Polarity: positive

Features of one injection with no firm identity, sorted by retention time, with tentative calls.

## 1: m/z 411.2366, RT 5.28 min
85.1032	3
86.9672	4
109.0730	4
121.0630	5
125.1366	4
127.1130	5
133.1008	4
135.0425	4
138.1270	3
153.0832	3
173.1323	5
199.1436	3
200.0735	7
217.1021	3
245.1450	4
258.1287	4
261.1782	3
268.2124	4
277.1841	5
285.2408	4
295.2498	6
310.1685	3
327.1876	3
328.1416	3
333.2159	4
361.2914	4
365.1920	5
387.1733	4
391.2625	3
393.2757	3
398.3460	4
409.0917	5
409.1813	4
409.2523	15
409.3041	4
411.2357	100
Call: Best ion formula, uncertain: C22H35O7+. A better scan would help confirm this.

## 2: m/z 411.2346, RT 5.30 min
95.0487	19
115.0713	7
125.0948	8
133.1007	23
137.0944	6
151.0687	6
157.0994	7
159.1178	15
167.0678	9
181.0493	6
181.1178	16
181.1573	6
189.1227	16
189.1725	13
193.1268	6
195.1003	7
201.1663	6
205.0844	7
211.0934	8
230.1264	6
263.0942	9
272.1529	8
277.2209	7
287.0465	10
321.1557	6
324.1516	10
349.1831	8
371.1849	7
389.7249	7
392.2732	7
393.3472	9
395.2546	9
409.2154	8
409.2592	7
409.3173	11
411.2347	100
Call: Ion formula C20H36NaO7+; adduct and structure open. This ion alone may not settle the call.

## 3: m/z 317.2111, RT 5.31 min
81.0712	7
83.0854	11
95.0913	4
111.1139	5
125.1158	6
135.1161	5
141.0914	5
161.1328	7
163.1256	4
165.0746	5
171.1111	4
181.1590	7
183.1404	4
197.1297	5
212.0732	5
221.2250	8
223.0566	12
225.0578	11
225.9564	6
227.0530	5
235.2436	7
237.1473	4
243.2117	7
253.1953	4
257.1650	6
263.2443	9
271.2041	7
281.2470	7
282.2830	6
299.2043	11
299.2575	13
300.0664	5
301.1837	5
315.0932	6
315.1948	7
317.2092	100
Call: Precursor loses CH2O2 + H2O to 253.1953. Ion formula C20H29O3+; adduct and structure open.

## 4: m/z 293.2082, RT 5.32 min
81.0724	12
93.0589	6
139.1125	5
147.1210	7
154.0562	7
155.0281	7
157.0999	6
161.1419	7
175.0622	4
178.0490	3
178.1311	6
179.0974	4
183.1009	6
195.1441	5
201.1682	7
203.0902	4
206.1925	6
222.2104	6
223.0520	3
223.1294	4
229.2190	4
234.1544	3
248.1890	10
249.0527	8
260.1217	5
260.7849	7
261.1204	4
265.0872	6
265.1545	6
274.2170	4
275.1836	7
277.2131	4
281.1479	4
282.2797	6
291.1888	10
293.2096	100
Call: Best ion formula, uncertain: C16H30NaO3+. This ion alone may not settle the call.

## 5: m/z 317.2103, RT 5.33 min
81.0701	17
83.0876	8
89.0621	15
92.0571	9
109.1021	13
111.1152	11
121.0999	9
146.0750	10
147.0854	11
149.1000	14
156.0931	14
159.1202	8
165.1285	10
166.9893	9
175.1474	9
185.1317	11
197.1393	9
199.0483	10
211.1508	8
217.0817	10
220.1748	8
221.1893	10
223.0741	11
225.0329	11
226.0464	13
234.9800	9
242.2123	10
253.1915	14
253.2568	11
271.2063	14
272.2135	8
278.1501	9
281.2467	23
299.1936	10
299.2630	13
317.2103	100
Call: Best ion formula, uncertain: C20H29O3+.

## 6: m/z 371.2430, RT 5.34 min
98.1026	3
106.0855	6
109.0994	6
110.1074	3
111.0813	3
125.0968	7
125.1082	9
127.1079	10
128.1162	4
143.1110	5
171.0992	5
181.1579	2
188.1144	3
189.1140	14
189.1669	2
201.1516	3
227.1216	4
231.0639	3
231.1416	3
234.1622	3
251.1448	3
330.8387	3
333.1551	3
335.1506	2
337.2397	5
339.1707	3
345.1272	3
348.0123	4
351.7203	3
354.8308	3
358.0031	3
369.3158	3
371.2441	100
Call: Best ion formula, uncertain: C20H35O6+. A better scan would help confirm this.

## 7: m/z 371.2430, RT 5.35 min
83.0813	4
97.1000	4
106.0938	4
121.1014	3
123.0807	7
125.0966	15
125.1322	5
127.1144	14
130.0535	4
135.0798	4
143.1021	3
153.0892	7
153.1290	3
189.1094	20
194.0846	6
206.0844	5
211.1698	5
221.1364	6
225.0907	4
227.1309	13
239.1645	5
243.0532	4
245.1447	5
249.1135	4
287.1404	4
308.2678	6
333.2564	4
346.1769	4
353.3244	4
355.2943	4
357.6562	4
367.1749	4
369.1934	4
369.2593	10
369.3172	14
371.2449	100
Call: Fragments with one fitting formula: 125.1322 C9H17+, 125.0966 C8H13O+, 123.0807 C8H11O+, 121.1014 C9H13+. No confident formula. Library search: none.

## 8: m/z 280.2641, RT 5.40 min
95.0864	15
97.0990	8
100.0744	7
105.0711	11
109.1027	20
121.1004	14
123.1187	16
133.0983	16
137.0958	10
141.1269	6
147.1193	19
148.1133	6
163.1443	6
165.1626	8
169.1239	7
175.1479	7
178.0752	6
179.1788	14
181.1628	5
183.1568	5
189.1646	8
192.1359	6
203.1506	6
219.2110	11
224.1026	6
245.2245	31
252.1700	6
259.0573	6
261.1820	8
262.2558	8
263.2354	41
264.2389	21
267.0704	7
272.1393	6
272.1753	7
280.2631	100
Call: Ion formula C18H34NO+; adduct and structure open.

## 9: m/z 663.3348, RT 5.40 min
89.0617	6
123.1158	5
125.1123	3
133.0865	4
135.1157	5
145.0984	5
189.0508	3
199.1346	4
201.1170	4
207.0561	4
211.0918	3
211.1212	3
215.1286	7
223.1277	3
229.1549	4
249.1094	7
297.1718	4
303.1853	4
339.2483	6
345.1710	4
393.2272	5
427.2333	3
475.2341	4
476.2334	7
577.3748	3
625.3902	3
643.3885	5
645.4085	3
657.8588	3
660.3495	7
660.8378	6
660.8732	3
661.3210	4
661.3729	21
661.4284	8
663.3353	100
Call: Best ion formula, uncertain: C33H52NaO12+. A better scan would help confirm this.

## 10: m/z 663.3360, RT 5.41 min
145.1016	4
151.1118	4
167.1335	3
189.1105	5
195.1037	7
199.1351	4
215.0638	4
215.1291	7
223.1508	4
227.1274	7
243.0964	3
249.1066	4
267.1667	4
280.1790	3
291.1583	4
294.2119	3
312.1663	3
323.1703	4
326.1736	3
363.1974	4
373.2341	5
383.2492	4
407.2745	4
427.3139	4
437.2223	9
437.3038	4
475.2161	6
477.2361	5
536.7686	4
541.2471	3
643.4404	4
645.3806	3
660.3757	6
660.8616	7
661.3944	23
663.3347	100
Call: Best ion formula, uncertain: C33H52NaO12+. A better scan would help confirm this.

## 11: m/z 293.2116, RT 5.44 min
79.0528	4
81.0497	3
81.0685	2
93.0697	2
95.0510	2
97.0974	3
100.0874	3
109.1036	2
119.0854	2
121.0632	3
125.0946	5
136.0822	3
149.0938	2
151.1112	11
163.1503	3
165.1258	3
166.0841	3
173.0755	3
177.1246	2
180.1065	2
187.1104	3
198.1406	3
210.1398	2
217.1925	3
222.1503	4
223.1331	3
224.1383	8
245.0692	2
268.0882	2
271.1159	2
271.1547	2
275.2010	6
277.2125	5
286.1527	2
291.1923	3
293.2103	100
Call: Precursor loses H2O to 275.2010. Ion formula C18H29O3+; adduct and structure open.

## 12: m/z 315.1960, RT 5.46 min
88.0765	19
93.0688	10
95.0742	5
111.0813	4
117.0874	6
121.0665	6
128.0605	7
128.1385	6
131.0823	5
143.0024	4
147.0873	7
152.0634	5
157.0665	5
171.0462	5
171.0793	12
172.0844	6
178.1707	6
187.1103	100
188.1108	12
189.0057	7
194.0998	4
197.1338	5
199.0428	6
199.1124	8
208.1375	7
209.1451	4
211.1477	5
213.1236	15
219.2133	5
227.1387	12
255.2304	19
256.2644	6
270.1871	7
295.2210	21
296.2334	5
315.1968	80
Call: Ion formula C20H27O3+; adduct and structure open.

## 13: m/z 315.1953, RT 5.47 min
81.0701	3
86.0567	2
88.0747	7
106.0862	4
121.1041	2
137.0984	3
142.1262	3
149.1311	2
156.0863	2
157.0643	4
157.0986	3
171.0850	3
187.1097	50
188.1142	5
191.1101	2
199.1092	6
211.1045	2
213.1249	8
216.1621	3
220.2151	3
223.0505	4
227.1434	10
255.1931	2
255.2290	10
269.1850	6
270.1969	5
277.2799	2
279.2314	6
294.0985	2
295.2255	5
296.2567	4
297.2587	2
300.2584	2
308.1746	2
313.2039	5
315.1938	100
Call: Ion formula C20H27O3+; adduct and structure open.

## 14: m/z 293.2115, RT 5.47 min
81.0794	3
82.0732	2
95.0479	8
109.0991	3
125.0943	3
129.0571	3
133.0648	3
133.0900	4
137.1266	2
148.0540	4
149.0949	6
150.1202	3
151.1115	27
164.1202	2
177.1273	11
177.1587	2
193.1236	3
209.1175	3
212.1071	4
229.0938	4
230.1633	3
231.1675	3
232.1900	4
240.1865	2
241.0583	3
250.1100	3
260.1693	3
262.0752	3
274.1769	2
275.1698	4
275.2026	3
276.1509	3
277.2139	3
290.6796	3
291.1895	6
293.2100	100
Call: Best ion formula, uncertain: C18H29O3+.

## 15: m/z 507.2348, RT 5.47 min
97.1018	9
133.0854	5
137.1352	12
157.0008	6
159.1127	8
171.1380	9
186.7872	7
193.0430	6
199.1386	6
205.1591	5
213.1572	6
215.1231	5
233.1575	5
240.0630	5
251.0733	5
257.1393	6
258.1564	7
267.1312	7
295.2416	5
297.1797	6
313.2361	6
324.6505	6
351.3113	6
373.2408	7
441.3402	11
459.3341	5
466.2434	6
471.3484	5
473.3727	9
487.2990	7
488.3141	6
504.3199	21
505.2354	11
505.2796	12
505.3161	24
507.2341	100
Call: Fragments with one fitting formula: 171.1380 C10H19O2+, 159.1127 C7H15N2O2+, 97.1018 C7H13+. No confident formula. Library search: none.

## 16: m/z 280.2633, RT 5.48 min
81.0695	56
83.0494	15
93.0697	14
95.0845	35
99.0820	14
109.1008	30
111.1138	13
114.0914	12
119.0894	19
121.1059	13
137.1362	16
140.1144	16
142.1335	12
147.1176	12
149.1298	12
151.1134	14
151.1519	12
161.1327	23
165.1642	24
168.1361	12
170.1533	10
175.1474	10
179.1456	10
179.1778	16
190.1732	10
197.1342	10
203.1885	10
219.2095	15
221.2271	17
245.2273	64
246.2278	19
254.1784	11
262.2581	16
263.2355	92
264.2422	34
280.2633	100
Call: Precursor loses NH3 to 263.2355. Tentatively the lipid FA 18:2 amide (C18H33NO, [M+H]+).
